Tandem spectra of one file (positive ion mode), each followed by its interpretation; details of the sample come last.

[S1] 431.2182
strong (>30%): 138.0551 [C7H8NO2+] 230.1178 [C14H16NO2+] 294.1700 [C16H24NO4+ (loss of C7H7NO2)]
medium (5-30%): 188.1071 [C12H14NO+] 220.1334 [C13H18NO2+] 262.1437 [C15H20NO3+ (loss of C8H11NO3)]
weak (<5%): 82.0653 [C5H8N+] 107.0492 [C7H7O+] 271.0965 272.1001
-> Ion formula probably C23H31N2O6+. Estimated probability 0.57. Elutes at 533 s.

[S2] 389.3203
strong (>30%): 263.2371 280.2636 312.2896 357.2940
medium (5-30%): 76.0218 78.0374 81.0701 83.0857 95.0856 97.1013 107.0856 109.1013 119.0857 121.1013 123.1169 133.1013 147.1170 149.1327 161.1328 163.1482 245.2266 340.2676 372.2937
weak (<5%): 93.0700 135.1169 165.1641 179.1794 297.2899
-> Mass differences fit NH3 to 372.2937, CH4O to 357.2940. By mass alone: 163.1482 C12H19+, 161.1328 C12H17+, 149.1327 C11H17+, 147.1170 C11H15+, 133.1013 C10H13+, 123.1169 C9H15+, 121.1013 C9H13+, 119.0857 C9H11+, 109.1013 C8H13+, 107.0856 C8H11+, 97.1013 C7H13+, 95.0856 C7H11+, 83.0857 C6H11+, 81.0701 C6H9+. Tentative formulas, best first: C21H45N2O2S+ (100% of fragment height). Elutes at 546 s.

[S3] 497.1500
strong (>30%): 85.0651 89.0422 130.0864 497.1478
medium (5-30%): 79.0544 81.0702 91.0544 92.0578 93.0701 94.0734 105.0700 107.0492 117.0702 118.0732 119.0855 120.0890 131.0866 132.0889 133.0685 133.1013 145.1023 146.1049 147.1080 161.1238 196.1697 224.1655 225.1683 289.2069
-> By mass alone: 133.1013 C10H13+, 130.0864 C6H12NO2+, 119.0855 C9H11+, 117.0702 C9H9+, 107.0492 C7H7O+, 105.0700 C8H9+, 93.0701 C7H9+, 91.0544 C7H7+, 85.0651 C5H9O+, 81.0702 C6H9+, 79.0544 C6H7+. Elutes at 545 s.

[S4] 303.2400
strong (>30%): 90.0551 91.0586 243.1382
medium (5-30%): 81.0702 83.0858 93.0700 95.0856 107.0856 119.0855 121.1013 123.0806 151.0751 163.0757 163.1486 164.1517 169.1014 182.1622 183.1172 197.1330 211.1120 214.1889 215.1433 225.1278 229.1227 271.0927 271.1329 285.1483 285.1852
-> By mass alone: 163.1486 C12H19+, 123.0806 C8H11O+, 121.1013 C9H13+, 107.0856 C8H11+, 95.0856 C7H11+, 93.0700 C7H9+, 90.0551 C3H8NO2+, 83.0858 C6H11+, 81.0702 C6H9+. Elutes at 533 s.

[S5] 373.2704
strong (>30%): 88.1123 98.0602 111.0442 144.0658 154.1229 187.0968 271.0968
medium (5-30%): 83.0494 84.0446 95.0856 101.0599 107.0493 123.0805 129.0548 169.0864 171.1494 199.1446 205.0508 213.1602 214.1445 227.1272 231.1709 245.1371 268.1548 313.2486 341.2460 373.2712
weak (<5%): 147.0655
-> Mass differences fit C2H4O2 to 313.2486. Tentative formulas, best first: C19H37N2O5+ (94% of fragment height). The first would be C19H36N2O5 as [M+H]+. Assuming C19H37N2O5+: assigned ions: 313.2486 C17H33N2O3+, 231.1709 C11H23N2O3+, 227.1272 C12H19O4+, 214.1445 C11H20NO3+, 213.1602 C11H21N2O2+, 199.1446 C10H19N2O2+, 187.0968 C9H15O4+, 171.1494 C9H19N2O+, 169.0864 C9H13O3+, 154.1229 C9H16NO+, 147.0655 C6H11O4+, 144.0658 C6H10NO3+, 129.0548 C6H9O3+, 123.0805 C8H11O+, 111.0442 C6H7O2+, 107.0493 C7H7O+, 101.0599 C5H9O2+, 98.0602 C5H8NO+, 95.0856 C7H11+, 88.1123 C5H14N+, 84.0446 C4H6NO+, 83.0494 C5H7O+. Elutes at 545 s.

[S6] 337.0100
strong (>30%): 170.0728 [C12H10O+•] 198.0676 [C13H10O2+•] 258.0887 [C15H14O4+•] 276.9858 [C13H10BrO2+ (loss of C2H4O2)] 337.0070 [C15H14BrO4+ precursor]
medium (5-30%): 169.0650 [C12H9O+ (loss of C3H5BrO3)] 171.0805 [C12H11O+ (loss of C3H3BrO3)] 180.0571 184.9598 [C7H6BrO+ (loss of C8H8O3)] 197.0598 [C13H9O2+ (loss of C2H5BrO2)] 226.0627 234.9755 [C11H8BrO+ (loss of C4H6O3)] 248.9911 [C12H10BrO+ (loss of C3H4O3)] 258.9753 [C13H8BrO+ (loss of C2H6O3)]
weak (<5%): 144.0571 181.0648 184.0519 185.0598 199.0753 [C13H11O2+ (loss of C2H3BrO2)] 224.9548 229.0861 230.0940 304.9804
-> Ion formula probably C15H14BrO4+. Estimated probability 0.77. Elutes at 541 s.

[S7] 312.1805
strong (>30%): 189.0910 231.1016 [C14H15O3+ (loss of C2H11NO2)]
medium (5-30%): 161.0961 [C11H13O+ (loss of C5H13NO4)] 177.0911 [C11H13O2+ (loss of C5H13NO3)] 203.1066 [C13H15O2+ (loss of C3H11NO3)] 221.1174 [C13H17O3+ (loss of C3H9NO2)] 263.1276 [C15H19O4+ (loss of CH7NO)]
weak (<5%): 295.1537
-> Ion formula probably C16H26NO5+. Estimated probability 0.69. Elutes at 537 s.

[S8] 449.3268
strong (>30%): 81.0702 [C6H9+] 91.0546 [C7H7+] 93.0701 [C7H9+] 95.0857 [C7H11+] 107.0492 [C7H7O+] 107.0856 [C8H11+] 109.0648 [C7H9O+] 109.1013 [C8H13+] 119.0857 [C9H11+] 121.1014 [C9H13+] 145.1019 [C11H13+] 149.0600 [C9H9O2+] 159.1167 [C12H15+] 173.0963 [C12H13O+] 175.1119 [C12H15O+] 199.1128 [C14H15O+] 247.1700 [C16H23O2+] 278.0561 306.0511 338.0776 395.2959 [C27H39O2+ (loss of 3 H2O)] 413.3096 417.1888 431.3168 [C27H43O4+ (loss of H2O)]
medium (5-30%): 133.1015 [C10H13+] 147.0809 [C10H11O+] 149.0966 [C10H13O+] 151.0754 [C9H11O2+]
-> Ion formula probably C27H45O5+. Estimated probability 0.90. Elutes at 549 s.
Possible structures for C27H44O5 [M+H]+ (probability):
  2-Deoxyecdysone, CC(C(O)CCC(C)(C)O)C1CCC2(O)C3=CC(=O)C4CC(O)CCC4(C)C3CCC12C (0.18)
  22-Deoxyecdysone, CC(CCCC(C)(C)O)C1CCC2(O)C3=CC(=O)C4CC(O)C(O)CC4(C)C3CCC12C (0.09)
  CC(C(O)CCC(C)(C)O)C1CCC2C3=CC(=O)C4CC(O)C(O)CC4(C)C3CCC21C (0.03)
  none of these (0.70)

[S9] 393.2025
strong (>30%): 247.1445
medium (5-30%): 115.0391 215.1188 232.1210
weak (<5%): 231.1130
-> Mass differences fit C6H10O4 to 247.1445. Tentative formulas, best first: C20H29N2O6+ (100% of fragment height). The first would be C20H28N2O6 as [M+H]+. Assuming C20H29N2O6+: peaks explained: 247.1445 C14H19N2O2+, 215.1188 C13H15N2O+, 115.0391 C5H7O3+. Elutes at 548 s.

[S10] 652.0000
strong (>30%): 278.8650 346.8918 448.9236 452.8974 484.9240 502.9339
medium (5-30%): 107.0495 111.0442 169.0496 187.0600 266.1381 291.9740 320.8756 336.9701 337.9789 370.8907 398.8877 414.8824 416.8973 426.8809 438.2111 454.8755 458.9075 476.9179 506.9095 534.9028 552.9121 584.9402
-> Reads as inorganic or metal-containing ion. Estimated probability 0.80. Elutes at 528 s.

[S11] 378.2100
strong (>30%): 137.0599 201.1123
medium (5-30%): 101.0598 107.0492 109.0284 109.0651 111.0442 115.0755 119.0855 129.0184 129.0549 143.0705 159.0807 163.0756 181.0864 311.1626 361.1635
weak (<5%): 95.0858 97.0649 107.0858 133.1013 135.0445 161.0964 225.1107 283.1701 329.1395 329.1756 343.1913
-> By mass alone: 143.0705 C7H11O3+, 129.0549 C6H9O3+, 129.0184 C5H5O4+, 119.0855 C9H11+, 115.0755 C6H11O2+, 111.0442 C6H7O2+, 109.0651 C7H9O+, 109.0284 C6H5O2+, 107.0492 C7H7O+, 101.0598 C5H9O2+. Tentative formulas, best first: C15H33NNaO8+ (87% of fragment height). Elutes at 552 s.

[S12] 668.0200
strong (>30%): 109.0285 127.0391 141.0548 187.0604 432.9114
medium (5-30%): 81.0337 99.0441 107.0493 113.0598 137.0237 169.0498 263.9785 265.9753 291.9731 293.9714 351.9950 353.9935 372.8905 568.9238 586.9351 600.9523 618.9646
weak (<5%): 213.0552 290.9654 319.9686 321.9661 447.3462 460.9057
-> By mass alone: 169.0498 C8H9O4+, 141.0548 C7H9O3+, 127.0391 C6H7O3+, 113.0598 C6H9O2+, 109.0285 C6H5O2+, 107.0493 C7H7O+, 99.0441 C5H7O2+, 81.0337 C5H5O+. Elutes at 542 s.

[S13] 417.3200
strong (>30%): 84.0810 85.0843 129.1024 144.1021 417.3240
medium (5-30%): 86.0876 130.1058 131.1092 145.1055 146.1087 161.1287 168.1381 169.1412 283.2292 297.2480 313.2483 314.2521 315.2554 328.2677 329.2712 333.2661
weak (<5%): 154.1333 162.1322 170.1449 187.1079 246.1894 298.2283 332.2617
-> By mass alone: 161.1287 C7H17N2O2+, 144.1021 C7H14NO2+, 129.1024 C6H13N2O+, 84.0810 C5H10N+. Elutes at 535 s.

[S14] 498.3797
strong (>30%): 93.0701 [C7H9+] 409.3107 [C28H41O2+ (loss of H11NO4)] 427.3210 [C28H43O3+ (loss of H9NO3)] 445.3323 [C28H45O4+ (loss of 2 H2O + NH3)]
medium (5-30%): 79.0546 [C6H7+] 81.0701 [C6H9+] 85.0650 [C5H9O+] 89.0421 90.0454 91.0544 [C7H7+] 92.0577 94.0731 95.0859 [C7H11+] 96.0893 105.0699 [C8H9+] 107.0493 [C7H7O+] 107.0859 [C8H11+] 119.0859 [C9H11+] 120.0886 123.0801 [C8H11O+] 131.0859 [C10H11+] 133.1016 [C10H13+] 229.1591 [C16H21O+] 290.2101 391.3003 447.3485 463.3432 [C28H47O5+ (loss of H2O + NH3)] 466.2041
-> Ion C28H52NO6+, likely [M+NH4]+ of C28H48O6; structure open. Estimated probability 0.87. Elutes at 553 s.

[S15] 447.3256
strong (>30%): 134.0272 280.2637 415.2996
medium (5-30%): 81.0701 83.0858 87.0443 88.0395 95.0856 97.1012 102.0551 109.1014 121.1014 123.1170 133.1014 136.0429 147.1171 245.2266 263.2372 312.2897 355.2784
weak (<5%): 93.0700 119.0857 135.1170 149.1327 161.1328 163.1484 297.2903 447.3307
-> Mass differences fit CH4O to 415.2996. By mass alone: 147.1171 C11H15+, 133.1014 C10H13+, 123.1170 C9H15+, 121.1014 C9H13+, 109.1014 C8H13+, 102.0551 C4H8NO2+, 97.1012 C7H13+, 95.0856 C7H11+, 88.0395 C3H6NO2+, 87.0443 C4H7O2+, 83.0858 C6H11+, 81.0701 C6H9+. Tentative formulas, best first: C23H47N2O4S+ (100% of fragment height). Elutes at 556 s.

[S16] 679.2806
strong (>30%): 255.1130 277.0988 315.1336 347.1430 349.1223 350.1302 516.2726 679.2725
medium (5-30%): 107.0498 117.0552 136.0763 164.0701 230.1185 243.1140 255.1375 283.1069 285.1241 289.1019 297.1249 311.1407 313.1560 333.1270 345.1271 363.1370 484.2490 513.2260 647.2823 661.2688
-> By mass alone: 136.0763 C8H10NO+, 117.0552 C5H9O3+, 107.0498 C7H7O+. Tentative formulas, best first: C35H43N4O8S+ (100% of fragment height). Elutes at 535 s.

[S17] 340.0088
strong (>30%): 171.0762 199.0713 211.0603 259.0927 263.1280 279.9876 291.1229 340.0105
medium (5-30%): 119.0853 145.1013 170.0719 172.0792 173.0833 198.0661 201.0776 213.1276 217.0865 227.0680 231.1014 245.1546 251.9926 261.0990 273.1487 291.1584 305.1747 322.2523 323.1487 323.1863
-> Mass differences fit C2H4O2 to 279.9876. By mass alone: 119.0853 C9H11+. Elutes at 542 s.

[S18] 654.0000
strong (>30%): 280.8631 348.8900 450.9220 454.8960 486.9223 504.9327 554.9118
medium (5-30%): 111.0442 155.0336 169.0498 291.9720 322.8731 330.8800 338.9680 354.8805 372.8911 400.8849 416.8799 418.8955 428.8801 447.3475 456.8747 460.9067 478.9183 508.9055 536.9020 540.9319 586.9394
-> Reads as inorganic or metal-containing ion. Estimated probability 0.80. Elutes at 528 s.

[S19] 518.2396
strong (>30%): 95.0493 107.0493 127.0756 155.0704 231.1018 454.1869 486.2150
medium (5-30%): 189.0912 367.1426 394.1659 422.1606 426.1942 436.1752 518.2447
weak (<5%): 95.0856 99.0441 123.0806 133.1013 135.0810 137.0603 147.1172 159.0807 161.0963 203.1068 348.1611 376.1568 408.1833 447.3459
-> Mass differences fit CH4O to 486.2150. By mass alone: 155.0704 C8H11O3+, 127.0756 C7H11O2+, 107.0493 C7H7O+, 95.0493 C6H7O+. Elutes at 534 s.

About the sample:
Source given for the study: environmental samples
Instrument: Q Exactive
Preparation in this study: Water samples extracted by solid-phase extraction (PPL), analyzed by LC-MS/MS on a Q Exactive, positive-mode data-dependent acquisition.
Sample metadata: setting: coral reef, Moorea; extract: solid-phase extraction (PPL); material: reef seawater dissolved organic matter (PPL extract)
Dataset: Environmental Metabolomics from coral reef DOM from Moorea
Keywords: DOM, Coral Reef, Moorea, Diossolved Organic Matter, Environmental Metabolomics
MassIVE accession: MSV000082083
